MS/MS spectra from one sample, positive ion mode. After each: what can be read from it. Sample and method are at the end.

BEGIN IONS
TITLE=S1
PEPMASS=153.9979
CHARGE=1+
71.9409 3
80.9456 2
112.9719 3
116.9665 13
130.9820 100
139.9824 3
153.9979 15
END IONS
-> Likely inorganic or metal-containing ion. RT = 6.2 min

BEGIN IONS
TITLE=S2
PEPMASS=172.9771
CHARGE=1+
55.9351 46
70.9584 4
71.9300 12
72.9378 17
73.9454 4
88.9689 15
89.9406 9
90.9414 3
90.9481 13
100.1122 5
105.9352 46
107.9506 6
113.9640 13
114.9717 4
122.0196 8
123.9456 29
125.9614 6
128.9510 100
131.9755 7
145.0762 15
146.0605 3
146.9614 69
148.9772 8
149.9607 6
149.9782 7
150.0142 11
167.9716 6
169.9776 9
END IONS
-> Likely inorganic or metal-containing ion. RT = 6.2 min

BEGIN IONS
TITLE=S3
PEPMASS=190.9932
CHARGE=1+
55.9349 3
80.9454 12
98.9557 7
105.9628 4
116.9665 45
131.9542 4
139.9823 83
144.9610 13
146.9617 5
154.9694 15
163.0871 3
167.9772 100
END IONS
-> Likely inorganic or metal-containing ion. RT = 6.2 min

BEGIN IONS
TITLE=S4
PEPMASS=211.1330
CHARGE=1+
69.0703 5 C5H9+
70.0655 6
71.0498 13 C4H7O+
81.0702 3
86.0969 4
95.0855 8 C7H11+
98.0602 5
99.0442 4
107.0858 6 C8H11+
109.0646 4
111.0447 19 C6H7O2+
113.0602 4
123.0807 100 C8H11O+ (C4H8O2 lost)
123.1165 3
125.0961 15 C8H13O+ (C4H6O2 lost)
127.0755 4 C7H11O2+ (C5H8O lost)
141.0905 6 C8H13O2+ (C4H6O lost)
151.1114 13 C10H15O+ (C2H4O2 lost)
153.0911 89 C9H13O2+ (C3H6O lost)
165.1270 9 C11H17O+ (CH2O2 lost)
171.0274 3
175.1481 3
193.1218 4 C12H17O2+ (H2O lost)
193.1583 5
198.7782 3
211.1323 85 C12H19O3+ precursor
END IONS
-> Ion C12H19O3+, likely [M+H]+ of C12H18O3; structure open. RT = 6.2 min

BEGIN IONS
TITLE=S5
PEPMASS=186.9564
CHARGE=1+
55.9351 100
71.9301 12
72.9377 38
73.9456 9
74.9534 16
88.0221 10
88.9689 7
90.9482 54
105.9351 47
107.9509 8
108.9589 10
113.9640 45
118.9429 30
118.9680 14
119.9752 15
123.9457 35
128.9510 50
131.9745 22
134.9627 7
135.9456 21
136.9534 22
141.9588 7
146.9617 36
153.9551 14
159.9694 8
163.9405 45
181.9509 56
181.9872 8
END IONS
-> Likely inorganic or metal-containing ion. RT = 6.2 min

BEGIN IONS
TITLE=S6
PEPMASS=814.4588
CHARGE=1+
71.0498 8 C4H7O+
79.0548 2
81.0705 4
83.0497 24 C5H7O+
87.0447 2
88.0763 7 C4H10NO+
98.0968 5 C6H12N+
109.0652 100 C7H9O+
116.0710 4 C5H10NO2+
132.1019 2
156.1020 6 C8H14NO2+
171.1018 2
174.1126 39 C8H16NO3+
215.1276 7 C11H19O4+
END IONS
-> Ion C41H68NO15+, likely [M+H]+ of C41H67NO15; structure open. Class: Carboxylic acids and derivatives. RT = 6.2 min.
Candidates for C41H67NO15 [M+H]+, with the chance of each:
  0.19 Leucomycin V, 3-acetate 4B-butanoate, CCCC(=O)OC1C(C)OC(OC2C(C)OC(OC3C(CC=O)CC(C)C(O)C=CC=CCC(C)OC(=O)CC(OC(C)=O)C3OC)C(O)C2N(C)C)CC1(C)O
  0.13 midecamycin, CCC(=O)OC1CC(=O)OC(C)CC=CC=CC(O)C(C)CC(CC=O)C(OC2OC(C)C(OC3CC(C)(O)C(OC(=O)CC)C(C)O3)C(N(C)C)C2O)C1OC
  0.07 CCCC(=O)OC1C(C)OC(OC2C(C)OC(OC3C(CC=O)CC(C)C(OC(C)=O)C=CC=CCC(C)OC(=O)CC(O)C3OC)C(O)C2N(C)C)CC1(C)O
  0.07 COC1C(OC(C)=O)CC(=O)OC(C)CC=CC=CC(O)C(C)CC(CC=O)C1OC1OC(C)C(OC2CC(C)(O)C(OC(=O)C(C)C)C(C)O2)C(N(C)C)C1O (in silico)
  0.06 CCCC(=O)OC1(C)CC(OC2C(C)OC(OC3C(CC=O)CC(C)C(O)C=CC=CCC(C)OC(=O)CC(OC(C)=O)C3OC)C(O)C2N(C)C)OC(C)C1O
  0.48 other

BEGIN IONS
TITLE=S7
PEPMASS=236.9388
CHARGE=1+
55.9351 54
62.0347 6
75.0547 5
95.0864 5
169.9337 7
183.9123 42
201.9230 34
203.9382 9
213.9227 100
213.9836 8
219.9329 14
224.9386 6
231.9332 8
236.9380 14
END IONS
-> Likely inorganic or metal-containing ion. RT = 6.2 min

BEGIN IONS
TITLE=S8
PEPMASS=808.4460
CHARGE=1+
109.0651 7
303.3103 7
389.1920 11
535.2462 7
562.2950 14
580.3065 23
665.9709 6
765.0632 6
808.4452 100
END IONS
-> Tentatively Turimycin H-5, COC1C(O)CC(=O)OC(C)CC=CC=CC(O)C(C)CC(CC=O)C1OC1OC(C)C(OC2CC(C)(O)C(OC(=O)CC(C)C)C(C)O2)C(N(C)C)C1O (C40H67NO14, [M+Na]+). RT = 6.2 min

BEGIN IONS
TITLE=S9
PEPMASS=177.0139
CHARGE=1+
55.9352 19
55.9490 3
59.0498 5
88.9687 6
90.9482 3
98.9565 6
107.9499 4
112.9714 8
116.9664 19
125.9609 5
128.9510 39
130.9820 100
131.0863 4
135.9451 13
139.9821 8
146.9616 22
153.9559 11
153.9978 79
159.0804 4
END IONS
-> Likely inorganic or metal-containing ion. RT = 6.2 min

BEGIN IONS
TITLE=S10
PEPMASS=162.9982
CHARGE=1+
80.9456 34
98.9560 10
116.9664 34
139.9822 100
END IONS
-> Likely inorganic or metal-containing ion. RT = 6.3 min

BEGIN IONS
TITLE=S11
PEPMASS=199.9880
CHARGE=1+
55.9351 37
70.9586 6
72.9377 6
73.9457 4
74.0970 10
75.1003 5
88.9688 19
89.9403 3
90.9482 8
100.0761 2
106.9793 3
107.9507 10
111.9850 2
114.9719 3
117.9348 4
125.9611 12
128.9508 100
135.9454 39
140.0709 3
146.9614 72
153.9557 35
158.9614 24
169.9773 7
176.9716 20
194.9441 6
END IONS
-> Likely inorganic or metal-containing ion. RT = 6.3 min

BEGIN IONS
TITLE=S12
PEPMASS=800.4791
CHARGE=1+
81.0705 9 C6H9+
83.0497 63 C5H7O+
88.0766 4 C4H10NO+
109.0650 26 C7H9O+
127.0755 100 C7H11O2+
156.1028 4
174.1120 15 C8H16NO3+
435.9373 4
END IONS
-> Tentatively CCCCCC(=O)OC1(C)CC(OC2C(C)OC(OC3C(CC=O)CC(C)C(O)C=CC=CCC(C)OC(=O)CC(O)C3OC)C(O)C2N(C)C)OC(C)C1O or a related isomer (C41H69NO14, [M+H]+). RT = 6.3 min.
Candidates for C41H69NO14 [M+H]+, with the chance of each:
  0.19 Leucomycin A13, CCCCCC(=O)OC1C(C)OC(OC2C(C)OC(OC3C(CC=O)CC(C)C(O)C=CC=CCC(C)OC(=O)CC(O)C3OC)C(O)C2N(C)C)CC1(C)O
  0.06 CCC(=O)OC1CC(=O)OC(C)CC=CC=CC(O)C(C)CC(CC)C(OC2OC(C)C(OC3CC(C)(O)C(OC(=O)CC)C(C)O3)C(N(C)C)C2O)C1OC
  0.03 CCCCCC(=O)OC1(C)CC(OC2C(C)OC(OC3C(CC=O)CC(C)C(O)C=CC=CCC(C)OC(=O)CC(O)C3OC)C(O)C2N(C)C)OC(C)C1O
  0.72 other

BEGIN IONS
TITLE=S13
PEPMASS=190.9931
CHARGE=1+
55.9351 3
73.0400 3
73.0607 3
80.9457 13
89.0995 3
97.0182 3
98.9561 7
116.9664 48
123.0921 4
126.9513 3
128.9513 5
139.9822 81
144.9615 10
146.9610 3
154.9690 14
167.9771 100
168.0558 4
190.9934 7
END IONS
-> Likely inorganic or metal-containing ion. RT = 6.3 min

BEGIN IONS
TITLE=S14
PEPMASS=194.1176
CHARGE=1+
58.0659 29 C3H8N+
73.9099 4
135.0442 68 C8H7O2+ (C3H9N lost)
141.9705 16
145.1640 5
170.9736 15
194.1175 100 C11H16NO2+ precursor
END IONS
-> Tentatively (4-carboxyphenyl)methyl-trimethylazanium, C[N+](C)(C)Cc1ccc(C(=O)O)cc1 (C11H16NO2, [M]+). RT = 6.3 min.
Candidates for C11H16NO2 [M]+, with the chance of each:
  0.55 (4-carboxyphenyl)methyl-trimethylazanium, C[N+](C)(C)Cc1ccc(C(=O)O)cc1
  0.06 (3-carboxyphenyl)methyl-trimethylazanium, C[N+](C)(C)Cc1cccc(C(=O)O)c1
  0.39 other

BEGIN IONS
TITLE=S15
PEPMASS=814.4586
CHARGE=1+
62.9693 5
70.9525 6
71.0496 6 C4H7O+
83.0497 23 C5H7O+
88.0759 6 C4H10NO+
93.0049 6
100.0687 5
109.0651 100 C7H9O+
116.0703 8 C5H10NO2+
174.1126 44 C8H16NO3+
198.9749 6
222.0870 6
293.1228 5 C12H21O8+
303.3057 6 C22H39+
303.3403 18
497.0075 6
556.0189 7
END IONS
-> Tentatively midecamycin, CCC(=O)OC1CC(=O)OC(C)CC=CC=CC(O)C(C)CC(CC=O)C(OC2OC(C)C(OC3CC(C)(O)C(OC(=O)CC)C(C)O3)C(N(C)C)C2O)C1OC (C41H67NO15, [M+H]+). Class: Carboxylic acids and derivatives. RT = 6.3 min.
Candidates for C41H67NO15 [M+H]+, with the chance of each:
  0.62 midecamycin, CCC(=O)OC1CC(=O)OC(C)CC=CC=CC(O)C(C)CC(CC=O)C(OC2OC(C)C(OC3CC(C)(O)C(OC(=O)CC)C(C)O3)C(N(C)C)C2O)C1OC
  0.08 CCC(=O)OC1CC(=O)OC(C)CC(O)C=CC=CC(C)CC(CC=O)C(OC2OC(C)C(OC3CC(C)(O)C(OC(=O)CC)C(C)O3)C(N(C)C)C2O)C1OC
  0.06 Leucomycin V, 3-acetate 4B-butanoate, CCCC(=O)OC1C(C)OC(OC2C(C)OC(OC3C(CC=O)CC(C)C(O)C=CC=CCC(C)OC(=O)CC(OC(C)=O)C3OC)C(O)C2N(C)C)CC1(C)O
  0.03 CCCC(=O)OC1C(C)OC(OC2C(C)OC(OC3C(CC=O)CC(C)C(OC(C)=O)C=CC=CCC(C)OC(=O)CC(O)C3OC)C(O)C2N(C)C)CC1(C)O
  0.21 other

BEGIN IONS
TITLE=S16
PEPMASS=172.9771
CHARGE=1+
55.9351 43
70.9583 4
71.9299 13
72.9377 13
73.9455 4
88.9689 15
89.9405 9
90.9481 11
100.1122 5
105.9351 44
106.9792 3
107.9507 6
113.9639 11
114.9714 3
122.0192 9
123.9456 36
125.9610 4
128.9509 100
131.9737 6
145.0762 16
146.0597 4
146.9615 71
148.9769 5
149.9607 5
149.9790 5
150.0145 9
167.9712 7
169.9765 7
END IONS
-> Likely inorganic or metal-containing ion. RT = 6.3 min

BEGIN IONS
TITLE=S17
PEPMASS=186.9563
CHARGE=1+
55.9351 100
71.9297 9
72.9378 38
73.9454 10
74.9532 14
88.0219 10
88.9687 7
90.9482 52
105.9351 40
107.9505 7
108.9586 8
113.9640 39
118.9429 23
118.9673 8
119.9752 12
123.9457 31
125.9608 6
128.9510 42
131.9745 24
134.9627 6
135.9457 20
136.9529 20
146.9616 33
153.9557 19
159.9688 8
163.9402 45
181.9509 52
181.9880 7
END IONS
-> Likely inorganic or metal-containing ion. RT = 6.3 min

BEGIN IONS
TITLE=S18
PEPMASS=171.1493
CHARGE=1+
55.0549 9 C4H7+
71.9300 3
72.0450 82 C3H6NO+ (C6H13N lost)
83.0861 20 C6H11+ (C3H8N2O lost)
88.9530 2
89.0714 100 C3H9N2O+ (C6H10 lost)
89.9404 16
97.0079 5
100.1125 14 C6H14N+ (C3H5NO lost)
103.9401 2
107.9507 12
113.1078 4
120.0237 3
121.9507 3
125.9614 10
126.9555 7
128.9510 4
129.9537 2
130.9667 18
142.1469 12
144.9661 5
146.9611 2
147.9624 3
148.0192 4
148.9771 50
171.1493 86 C9H19N2O+ precursor
END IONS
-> Ion C9H19N2O+, likely [M+H]+ of C9H18N2O; structure open. RT = 6.3 min.
Candidates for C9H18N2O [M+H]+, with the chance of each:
  0.49 3-Cyclohexyl-1,1-dimethylurea, CN(C)C(=O)NC1CCCCC1
  0.51 other

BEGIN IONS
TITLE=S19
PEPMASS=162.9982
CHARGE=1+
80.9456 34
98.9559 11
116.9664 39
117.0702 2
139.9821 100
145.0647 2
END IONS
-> Likely inorganic or metal-containing ion. RT = 6.4 min

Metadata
Mass spectrometer: Q Exactive HF
Preparation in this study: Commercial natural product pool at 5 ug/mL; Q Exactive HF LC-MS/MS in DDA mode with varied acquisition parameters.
This injection: method: DDA, dynamic exclusion on; dose: 5 ug/mL; material: commercial natural products pool
Dataset: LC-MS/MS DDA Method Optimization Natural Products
